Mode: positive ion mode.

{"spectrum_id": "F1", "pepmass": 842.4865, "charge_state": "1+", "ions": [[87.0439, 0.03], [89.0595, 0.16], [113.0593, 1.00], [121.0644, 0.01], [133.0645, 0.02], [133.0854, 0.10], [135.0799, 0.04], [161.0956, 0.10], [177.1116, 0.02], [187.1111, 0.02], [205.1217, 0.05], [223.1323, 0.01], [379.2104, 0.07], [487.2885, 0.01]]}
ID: Ion formula probably C43H72NO15+. Estimated probability 0.68. RT = 4.8 min.
Assigned peaks: 89.0595 = C4H9O2+ | 113.0593 = C6H9O2+ | 133.0854 = C6H13O3+ | 161.0956 = C11H13O+ | 205.1217 = C13H17O2+ | 379.2104 = C21H31O6+

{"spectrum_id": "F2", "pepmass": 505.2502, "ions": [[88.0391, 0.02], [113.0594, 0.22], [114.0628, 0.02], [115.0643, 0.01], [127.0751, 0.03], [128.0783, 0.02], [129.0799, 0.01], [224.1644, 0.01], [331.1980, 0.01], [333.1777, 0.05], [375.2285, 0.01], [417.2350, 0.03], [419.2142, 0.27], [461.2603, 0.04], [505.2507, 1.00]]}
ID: Neutral losses: CO2 to 461.2603. Small ions: 127.0751 C7H11O2+, 113.0594 C6H9O2+, 88.0391 C3H6NO2+. RT = 4.9 min

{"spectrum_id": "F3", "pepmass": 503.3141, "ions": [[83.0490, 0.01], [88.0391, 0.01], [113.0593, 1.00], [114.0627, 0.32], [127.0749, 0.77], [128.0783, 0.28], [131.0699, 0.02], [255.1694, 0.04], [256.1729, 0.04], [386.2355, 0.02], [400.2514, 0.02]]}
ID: Small ions: 127.0749 C7H11O2+, 113.0593 C6H9O2+. RT = 4.9 min

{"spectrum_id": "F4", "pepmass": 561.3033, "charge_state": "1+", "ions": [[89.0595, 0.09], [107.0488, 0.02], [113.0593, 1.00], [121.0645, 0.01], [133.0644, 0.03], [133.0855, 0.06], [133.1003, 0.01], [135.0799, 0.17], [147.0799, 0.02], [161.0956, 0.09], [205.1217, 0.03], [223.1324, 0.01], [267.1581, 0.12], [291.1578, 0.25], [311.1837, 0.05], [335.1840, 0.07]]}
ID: Ion formula probably C31H45O9+. Estimated probability 0.51. RT = 4.9 min.
Assigned peaks: 113.0593 = C6H9O2+ | 135.0799 = C9H11O+ | 161.0956 = C11H13O+ | 267.1581 = C15H23O4+ | 291.1578 = C17H23O4+ | 311.1837 = C17H27O5+ | 335.1840 = C19H27O5+

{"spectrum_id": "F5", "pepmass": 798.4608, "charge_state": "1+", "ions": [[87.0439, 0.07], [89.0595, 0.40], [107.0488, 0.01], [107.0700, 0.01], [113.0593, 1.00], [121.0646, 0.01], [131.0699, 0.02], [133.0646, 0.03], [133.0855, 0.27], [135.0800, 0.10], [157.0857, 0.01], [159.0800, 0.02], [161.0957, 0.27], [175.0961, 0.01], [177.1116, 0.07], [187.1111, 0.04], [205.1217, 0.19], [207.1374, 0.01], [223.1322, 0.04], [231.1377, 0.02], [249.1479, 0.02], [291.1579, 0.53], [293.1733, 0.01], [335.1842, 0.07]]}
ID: C41H68NO14+; most likely C41H64O14 as [M+NH4]+. No structure assigned. Likely class: Benzene and substituted derivatives. Estimated probability 0.83. RT = 4.9 min.
Assigned peaks: 87.0439 = C4H7O2+ | 89.0595 = C4H9O2+ | 113.0593 = C6H9O2+ | 133.0855 = C6H13O3+ | 135.0800 = C9H11O+ | 161.0957 = C11H13O+ | 177.1116 = C8H17O4+ | 205.1217 = C13H17O2+ | 291.1579 = C17H23O4+ | 335.1842 = C19H27O5+

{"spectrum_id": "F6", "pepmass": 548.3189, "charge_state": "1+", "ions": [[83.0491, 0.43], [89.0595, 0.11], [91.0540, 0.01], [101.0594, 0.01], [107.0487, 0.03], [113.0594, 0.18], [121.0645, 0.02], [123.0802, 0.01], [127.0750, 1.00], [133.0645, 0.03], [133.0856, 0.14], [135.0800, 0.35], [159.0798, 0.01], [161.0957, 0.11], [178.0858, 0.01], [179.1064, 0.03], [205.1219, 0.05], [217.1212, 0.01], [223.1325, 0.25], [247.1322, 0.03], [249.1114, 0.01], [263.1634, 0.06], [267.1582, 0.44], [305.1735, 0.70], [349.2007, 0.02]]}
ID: C30H46NO8+; most likely C30H42O8 as [M+NH4]+. No structure assigned. Likely class: Benzene and substituted derivatives. Estimated probability 0.76. RT = 5.0 min.
Assigned peaks: 83.0491 = C5H7O+ | 113.0594 = C6H9O2+ | 127.0750 = C7H11O2+ | 135.0800 = C9H11O+ | 161.0957 = C11H13O+ | 205.1219 = C13H17O2+ | 223.1325 = C13H19O3+ | 263.1634 = C16H23O3+ | 267.1582 = C15H23O4+ | 305.1735 = C18H25O4+

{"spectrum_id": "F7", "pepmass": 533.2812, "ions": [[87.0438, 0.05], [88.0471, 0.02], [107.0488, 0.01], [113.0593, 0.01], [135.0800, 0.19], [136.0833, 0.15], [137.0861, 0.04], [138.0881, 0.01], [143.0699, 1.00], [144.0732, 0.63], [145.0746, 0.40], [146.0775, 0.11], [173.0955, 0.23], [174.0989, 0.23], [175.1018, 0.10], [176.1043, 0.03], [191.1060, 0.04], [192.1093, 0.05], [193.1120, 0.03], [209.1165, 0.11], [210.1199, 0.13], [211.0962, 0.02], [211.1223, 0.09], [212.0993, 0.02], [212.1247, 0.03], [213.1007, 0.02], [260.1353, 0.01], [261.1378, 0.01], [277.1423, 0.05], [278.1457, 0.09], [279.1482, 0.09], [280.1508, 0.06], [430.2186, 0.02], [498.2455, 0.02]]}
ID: Small ions: 143.0699 C7H11O3+, 135.0800 C9H11O+. RT = 5.1 min

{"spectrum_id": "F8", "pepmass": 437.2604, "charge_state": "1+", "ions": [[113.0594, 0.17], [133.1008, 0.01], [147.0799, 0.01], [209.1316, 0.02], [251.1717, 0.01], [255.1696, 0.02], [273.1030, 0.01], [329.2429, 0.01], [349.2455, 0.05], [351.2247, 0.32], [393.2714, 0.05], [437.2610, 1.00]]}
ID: Neutral losses: CO2 to 393.2714. Small ions: 113.0594 C6H9O2+. Tentative formulas, best first: C21H38N2NaO6+ 0.08. RT = 5.1 min

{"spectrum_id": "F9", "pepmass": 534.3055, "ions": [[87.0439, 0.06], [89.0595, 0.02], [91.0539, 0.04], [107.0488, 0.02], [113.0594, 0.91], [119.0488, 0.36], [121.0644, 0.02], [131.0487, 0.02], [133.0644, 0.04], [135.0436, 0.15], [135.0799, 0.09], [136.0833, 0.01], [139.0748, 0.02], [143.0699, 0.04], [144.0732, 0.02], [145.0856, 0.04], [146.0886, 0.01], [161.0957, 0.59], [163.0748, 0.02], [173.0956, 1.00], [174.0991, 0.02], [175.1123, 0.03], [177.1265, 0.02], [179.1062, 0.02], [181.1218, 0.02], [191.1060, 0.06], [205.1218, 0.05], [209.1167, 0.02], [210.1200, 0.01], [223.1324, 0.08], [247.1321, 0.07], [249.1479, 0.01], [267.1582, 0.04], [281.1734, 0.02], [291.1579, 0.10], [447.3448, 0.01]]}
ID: Ion formula probably C29H44NO8+. Estimated probability 0.72. RT = 5.1 min.
Assigned peaks: 87.0439 = C4H7O2+ | 113.0594 = C6H9O2+ | 119.0488 = C8H7O+ | 133.0644 = C9H9O+ | 135.0436 = C8H7O2+ | 135.0799 = C9H11O+ | 161.0957 = C11H13O+ | 173.0956 = C12H13O+ | 191.1060 = C12H15O2+ | 205.1218 = C13H17O2+ | 223.1324 = C13H19O3+ | 247.1321 = C15H19O3+ | 267.1582 = C15H23O4+ | 291.1579 = C17H23O4+

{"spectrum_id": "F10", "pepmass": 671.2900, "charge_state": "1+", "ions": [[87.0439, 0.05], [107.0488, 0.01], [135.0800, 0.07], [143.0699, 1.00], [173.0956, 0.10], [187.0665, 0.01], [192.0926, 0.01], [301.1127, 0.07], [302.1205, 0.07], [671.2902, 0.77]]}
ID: Tentative formulas, best first: C32H47O15+ 0.55. Top candidate: [M+H]+ of C32H46O15. If C32H47O15+: peaks explained: 301.1127 C10H21O10+, 173.0956 C12H13O+, 143.0699 C7H11O3+, 135.0800 C9H11O+, 87.0439 C4H7O2+. RT = 5.1 min

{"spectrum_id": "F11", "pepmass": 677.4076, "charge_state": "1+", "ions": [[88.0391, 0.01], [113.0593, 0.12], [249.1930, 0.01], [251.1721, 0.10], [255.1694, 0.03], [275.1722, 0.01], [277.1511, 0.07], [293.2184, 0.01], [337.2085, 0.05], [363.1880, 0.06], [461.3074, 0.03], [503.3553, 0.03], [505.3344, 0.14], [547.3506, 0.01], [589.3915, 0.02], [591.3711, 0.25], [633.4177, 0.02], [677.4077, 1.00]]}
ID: Ion formula probably C33H58N4NaO9+. Estimated probability 0.53. RT = 5.1 min.
Assigned peaks: 113.0593 = C6H9O2+ | 251.1721 = C12H24N2NaO2+ | 255.1694 = C13H23N2O3+ | 589.3915 = C30H54N4NaO6+ (loss of C3H4O3) | 633.4177 = C32H58N4NaO7+ (loss of CO2) | 677.4077 = precursor

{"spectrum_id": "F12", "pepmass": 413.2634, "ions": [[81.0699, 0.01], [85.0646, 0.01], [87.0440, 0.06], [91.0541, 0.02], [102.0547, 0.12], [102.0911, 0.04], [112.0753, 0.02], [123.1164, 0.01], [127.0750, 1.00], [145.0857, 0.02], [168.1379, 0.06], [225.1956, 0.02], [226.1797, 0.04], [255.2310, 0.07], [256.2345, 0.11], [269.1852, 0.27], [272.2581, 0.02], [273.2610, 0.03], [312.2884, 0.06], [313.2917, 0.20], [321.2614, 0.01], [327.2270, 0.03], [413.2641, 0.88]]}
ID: C21H37N2O6+; most likely C21H36N2O6 as [M+H]+. No structure assigned. Likely class: Carboxylic acids and derivatives. Estimated probability 0.74. RT = 5.2 min.
Assigned peaks: 87.0440 = C4H7O2+ | 102.0547 = C4H8NO2+ | 127.0750 = C7H11O2+ | 168.1379 = C10H18NO+ | 255.2310 = C16H31O2+ (loss of C5H6N2O4) | 269.1852 = C14H25N2O3+ (loss of C7H12O3) | 413.2641 = precursor

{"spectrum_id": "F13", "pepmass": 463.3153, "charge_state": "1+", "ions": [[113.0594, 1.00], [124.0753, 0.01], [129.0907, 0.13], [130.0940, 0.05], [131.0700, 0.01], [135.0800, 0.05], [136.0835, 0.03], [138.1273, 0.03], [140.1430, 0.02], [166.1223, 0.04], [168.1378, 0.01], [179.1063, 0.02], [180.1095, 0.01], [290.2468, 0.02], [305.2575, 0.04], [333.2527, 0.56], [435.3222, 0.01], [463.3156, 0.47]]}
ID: C26H43N2O5+; most likely C26H42N2O5 as [M+H]+. No structure assigned. Estimated probability 0.72. RT = 5.2 min.
Assigned peaks: 113.0594 = C6H9O2+ | 129.0907 = C7H13O2+ | 135.0800 = C9H11O+ | 166.1223 = C10H16NO+ | 333.2527 = C20H33N2O2+ (loss of C6H10O3) | 463.3156 = precursor

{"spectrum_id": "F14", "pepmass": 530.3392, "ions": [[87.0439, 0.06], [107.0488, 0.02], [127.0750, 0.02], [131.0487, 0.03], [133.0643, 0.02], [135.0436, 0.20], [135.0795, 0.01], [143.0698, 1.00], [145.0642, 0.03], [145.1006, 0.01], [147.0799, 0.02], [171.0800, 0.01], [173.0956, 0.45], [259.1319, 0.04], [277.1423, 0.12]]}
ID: Ion formula probably C26H48N3O8+. A better scan would help confirm this. Estimated probability 0.59. RT = 5.2 min.
Assigned peaks: 87.0439 = C4H7O2+ | 135.0436 = C8H7O2+ | 143.0698 = C7H11O3+ | 173.0956 = C12H13O+ | 259.1319 = C16H19O3+ | 277.1423 = C16H21O4+

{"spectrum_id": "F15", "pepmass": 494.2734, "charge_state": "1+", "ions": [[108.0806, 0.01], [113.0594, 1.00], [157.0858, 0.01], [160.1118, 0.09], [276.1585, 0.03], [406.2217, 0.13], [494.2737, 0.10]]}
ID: Ion formula probably C26H40NO8+. Estimated probability 0.51. RT = 5.3 min.
Assigned peaks: 113.0594 = C6H9O2+ | 160.1118 = C11H14N+ | 406.2217 = C22H32NO6+ (loss of C4H8O2) | 494.2737 = precursor

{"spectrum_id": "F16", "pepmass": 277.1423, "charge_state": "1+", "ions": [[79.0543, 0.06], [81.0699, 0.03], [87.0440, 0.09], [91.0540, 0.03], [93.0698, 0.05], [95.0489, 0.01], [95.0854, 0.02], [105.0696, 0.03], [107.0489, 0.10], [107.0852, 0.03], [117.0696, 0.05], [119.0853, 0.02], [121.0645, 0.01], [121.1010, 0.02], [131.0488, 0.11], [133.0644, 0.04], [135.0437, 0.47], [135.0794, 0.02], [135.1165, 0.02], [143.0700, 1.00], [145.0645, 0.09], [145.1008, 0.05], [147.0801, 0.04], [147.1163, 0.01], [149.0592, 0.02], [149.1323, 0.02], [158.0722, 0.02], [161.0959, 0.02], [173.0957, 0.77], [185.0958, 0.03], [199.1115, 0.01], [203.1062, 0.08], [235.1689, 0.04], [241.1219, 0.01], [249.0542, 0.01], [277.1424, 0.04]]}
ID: Ion formula probably C16H21O4+. Estimated probability 0.53. RT = 5.3 min.
Candidates for C16H20O4 [M+H]+, with the chance of each: C=C(C)C(=O)OCC(O)COc1ccc2c(c1)C2CC, p=0.08 | C=CCc1ccccc1OCC(O)COC(=O)C(=C)C (in silico), p=0.04 | something else, p=0.88
Assigned peaks: 79.0543 = C6H7+ (loss of C10H14O4) | 87.0440 = C4H7O2+ (loss of C12H14O2) | 93.0698 = C7H9+ (loss of C9H12O4) | 107.0489 = C7H7O+ (loss of C9H14O3) | 117.0696 = C9H9+ (loss of C7H12O4) | 131.0488 = C9H7O+ (loss of C7H14O3) | 133.0644 = C9H9O+ (loss of C7H12O3) | 135.0437 = C8H7O2+ (loss of C8H14O2) | 143.0700 = C7H11O3+ (loss of C9H10O) | 145.0645 = C10H9O+ (loss of C6H12O3) | 145.1008 = C11H13+ (loss of C5H8O4) | 147.0801 = C10H11O+ (loss of C6H10O3) | 173.0957 = C12H13O+ (loss of C4H8O3) | 203.1062 = C13H15O2+ (loss of C3H6O2) | 277.1424 = precursor

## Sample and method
Organism or sample type: Homo sapiens
MS platform: Q Exactive
This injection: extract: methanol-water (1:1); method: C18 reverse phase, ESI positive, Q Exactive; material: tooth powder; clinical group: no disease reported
Study: phase2 1000 teeth
Accession: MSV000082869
